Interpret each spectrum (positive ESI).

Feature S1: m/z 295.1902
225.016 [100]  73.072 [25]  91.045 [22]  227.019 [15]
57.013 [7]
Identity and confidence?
Likely siloxane background ion. This scan alone may not settle the call. Estimated probability 0.93. Eluted at 54.6 min.

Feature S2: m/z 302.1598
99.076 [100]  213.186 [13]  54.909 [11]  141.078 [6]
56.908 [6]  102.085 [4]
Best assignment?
Best ion formula, uncertain: C14H24NO6+. This scan alone may not settle the call. Some main peaks are unassigned, so the spectrum may be mixed. Eluted at 54.5 min.

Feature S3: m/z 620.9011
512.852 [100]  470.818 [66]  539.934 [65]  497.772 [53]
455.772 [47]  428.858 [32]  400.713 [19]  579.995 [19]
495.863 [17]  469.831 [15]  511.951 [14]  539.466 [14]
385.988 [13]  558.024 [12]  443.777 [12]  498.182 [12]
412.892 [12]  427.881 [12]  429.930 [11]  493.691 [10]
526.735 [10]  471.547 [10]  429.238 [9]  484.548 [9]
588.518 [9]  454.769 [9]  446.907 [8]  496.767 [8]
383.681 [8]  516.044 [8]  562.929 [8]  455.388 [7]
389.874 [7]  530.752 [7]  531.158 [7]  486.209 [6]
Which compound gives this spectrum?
Likely inorganic or metal-containing ion. Estimated probability 0.65. Eluted at 54.6 min.

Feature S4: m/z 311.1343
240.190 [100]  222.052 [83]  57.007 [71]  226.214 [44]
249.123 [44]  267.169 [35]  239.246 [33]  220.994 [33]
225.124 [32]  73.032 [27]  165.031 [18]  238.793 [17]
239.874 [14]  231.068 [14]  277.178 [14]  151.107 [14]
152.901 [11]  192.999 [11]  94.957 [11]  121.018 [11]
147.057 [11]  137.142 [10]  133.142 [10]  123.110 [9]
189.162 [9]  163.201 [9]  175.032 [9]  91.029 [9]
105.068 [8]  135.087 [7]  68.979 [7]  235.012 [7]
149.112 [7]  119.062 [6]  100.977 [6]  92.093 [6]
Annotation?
Likely siloxane background ion. This scan alone may not settle the call. Estimated probability 0.93. Eluted at 54.6 min.

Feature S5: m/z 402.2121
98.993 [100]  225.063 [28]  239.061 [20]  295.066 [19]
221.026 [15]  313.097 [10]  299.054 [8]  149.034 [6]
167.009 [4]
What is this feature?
Likely siloxane background ion. This scan alone may not settle the call. Estimated probability 0.93. Eluted at 54.6 min.

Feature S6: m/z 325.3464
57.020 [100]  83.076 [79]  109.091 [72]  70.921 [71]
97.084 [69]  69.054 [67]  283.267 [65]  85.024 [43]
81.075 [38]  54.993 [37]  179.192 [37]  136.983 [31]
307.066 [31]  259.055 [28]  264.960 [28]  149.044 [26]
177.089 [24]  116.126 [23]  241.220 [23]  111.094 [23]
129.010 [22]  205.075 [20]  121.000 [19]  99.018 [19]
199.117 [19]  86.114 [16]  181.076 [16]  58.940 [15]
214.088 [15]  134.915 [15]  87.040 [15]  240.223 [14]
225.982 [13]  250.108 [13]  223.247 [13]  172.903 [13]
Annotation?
No confident formula. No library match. Eluted at 54.6 min.

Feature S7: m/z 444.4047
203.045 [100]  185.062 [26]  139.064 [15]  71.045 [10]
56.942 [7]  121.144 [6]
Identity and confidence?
Ion formula C26H54NO4+; adduct and structure open. This scan alone may not settle the call. Some main peaks are unassigned, so the spectrum may be mixed. Eluted at 54.6 min.

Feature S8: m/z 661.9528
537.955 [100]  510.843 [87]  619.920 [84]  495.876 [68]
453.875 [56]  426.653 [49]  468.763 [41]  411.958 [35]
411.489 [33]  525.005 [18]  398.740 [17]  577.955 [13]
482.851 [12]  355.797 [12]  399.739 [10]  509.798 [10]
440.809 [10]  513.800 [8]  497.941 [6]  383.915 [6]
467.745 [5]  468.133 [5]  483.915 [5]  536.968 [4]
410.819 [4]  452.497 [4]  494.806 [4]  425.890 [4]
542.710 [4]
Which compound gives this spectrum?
Likely inorganic or metal-containing ion. Estimated probability 0.65. Eluted at 54.6 min.

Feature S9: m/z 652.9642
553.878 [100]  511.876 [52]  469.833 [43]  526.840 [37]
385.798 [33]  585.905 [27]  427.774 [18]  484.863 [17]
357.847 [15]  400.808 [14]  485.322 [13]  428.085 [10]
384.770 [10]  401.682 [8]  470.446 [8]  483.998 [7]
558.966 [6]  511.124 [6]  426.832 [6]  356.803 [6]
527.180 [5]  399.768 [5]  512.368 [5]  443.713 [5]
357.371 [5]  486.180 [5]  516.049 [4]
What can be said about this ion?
Likely inorganic or metal-containing ion. Estimated probability 0.65. Eluted at 54.6 min.

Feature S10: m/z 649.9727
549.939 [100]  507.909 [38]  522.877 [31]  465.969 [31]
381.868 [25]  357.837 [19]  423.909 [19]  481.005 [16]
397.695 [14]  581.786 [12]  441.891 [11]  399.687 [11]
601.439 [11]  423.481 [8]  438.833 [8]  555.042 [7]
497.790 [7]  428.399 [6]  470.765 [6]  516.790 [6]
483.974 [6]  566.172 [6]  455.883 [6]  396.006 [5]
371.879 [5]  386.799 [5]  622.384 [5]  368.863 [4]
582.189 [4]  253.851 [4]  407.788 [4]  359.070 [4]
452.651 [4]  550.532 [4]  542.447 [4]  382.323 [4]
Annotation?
Likely inorganic or metal-containing ion. Estimated probability 0.65. Eluted at 54.6 min.

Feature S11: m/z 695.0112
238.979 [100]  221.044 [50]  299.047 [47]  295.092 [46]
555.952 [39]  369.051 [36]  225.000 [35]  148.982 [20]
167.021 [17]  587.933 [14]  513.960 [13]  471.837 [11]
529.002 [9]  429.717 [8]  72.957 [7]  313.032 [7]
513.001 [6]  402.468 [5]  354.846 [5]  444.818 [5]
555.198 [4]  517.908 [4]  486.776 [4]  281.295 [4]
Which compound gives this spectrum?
Likely inorganic or metal-containing ion. This scan alone may not settle the call. Estimated probability 0.78. Eluted at 54.5 min.

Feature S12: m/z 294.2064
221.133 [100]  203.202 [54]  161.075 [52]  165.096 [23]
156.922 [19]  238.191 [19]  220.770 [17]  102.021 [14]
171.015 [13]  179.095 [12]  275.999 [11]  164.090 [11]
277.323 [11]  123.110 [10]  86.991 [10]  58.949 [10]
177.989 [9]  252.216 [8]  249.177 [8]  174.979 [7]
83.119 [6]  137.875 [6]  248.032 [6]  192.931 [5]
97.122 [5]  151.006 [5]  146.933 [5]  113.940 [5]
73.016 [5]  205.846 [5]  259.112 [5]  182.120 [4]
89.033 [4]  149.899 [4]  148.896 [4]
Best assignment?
Best ion formula, uncertain: C17H28NO3+. Some main peaks are unassigned, so the spectrum may be mixed. Eluted at 54.5 min.

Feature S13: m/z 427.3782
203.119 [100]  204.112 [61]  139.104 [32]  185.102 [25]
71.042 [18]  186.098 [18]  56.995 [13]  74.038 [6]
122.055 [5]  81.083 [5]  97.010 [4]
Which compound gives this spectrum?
Ion formula C26H51O4+; adduct and structure open. This scan alone may not settle the call. Some main peaks are unassigned, so the spectrum may be mixed. Eluted at 54.6 min.

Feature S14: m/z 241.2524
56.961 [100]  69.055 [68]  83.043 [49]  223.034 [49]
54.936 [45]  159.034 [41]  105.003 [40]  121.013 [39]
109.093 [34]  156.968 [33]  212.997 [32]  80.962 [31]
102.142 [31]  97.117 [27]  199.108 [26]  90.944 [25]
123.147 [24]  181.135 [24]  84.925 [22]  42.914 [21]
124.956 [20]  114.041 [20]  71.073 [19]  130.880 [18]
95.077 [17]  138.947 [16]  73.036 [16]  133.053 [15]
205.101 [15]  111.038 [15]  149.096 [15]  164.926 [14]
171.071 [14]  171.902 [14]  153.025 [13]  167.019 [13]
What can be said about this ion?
No confident formula. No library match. Eluted at 54.5 min.

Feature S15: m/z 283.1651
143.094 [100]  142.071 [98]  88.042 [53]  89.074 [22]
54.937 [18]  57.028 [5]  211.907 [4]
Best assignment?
Best ion formula, uncertain: C14H23N2O4+. This scan alone may not settle the call. Some main peaks are unassigned, so the spectrum may be mixed. Eluted at 54.6 min.

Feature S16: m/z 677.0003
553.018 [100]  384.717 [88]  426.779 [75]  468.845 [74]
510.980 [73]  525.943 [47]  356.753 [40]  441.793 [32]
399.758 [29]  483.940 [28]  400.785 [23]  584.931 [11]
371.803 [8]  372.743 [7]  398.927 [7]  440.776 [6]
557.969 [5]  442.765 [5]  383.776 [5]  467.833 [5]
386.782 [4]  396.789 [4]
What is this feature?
Likely inorganic or metal-containing ion. Estimated probability 0.65. Eluted at 54.6 min.

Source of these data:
Organism: Homo sapiens
Instrument: Orbitrap Eclipse
Preparation in this study: NIST SRM 1950 plasma lipid extract, capillary nanoLC, nanoelectrospray, Orbitrap Eclipse; data-dependent MS/MS acquired in Orbitrap or linear ion trap.
Study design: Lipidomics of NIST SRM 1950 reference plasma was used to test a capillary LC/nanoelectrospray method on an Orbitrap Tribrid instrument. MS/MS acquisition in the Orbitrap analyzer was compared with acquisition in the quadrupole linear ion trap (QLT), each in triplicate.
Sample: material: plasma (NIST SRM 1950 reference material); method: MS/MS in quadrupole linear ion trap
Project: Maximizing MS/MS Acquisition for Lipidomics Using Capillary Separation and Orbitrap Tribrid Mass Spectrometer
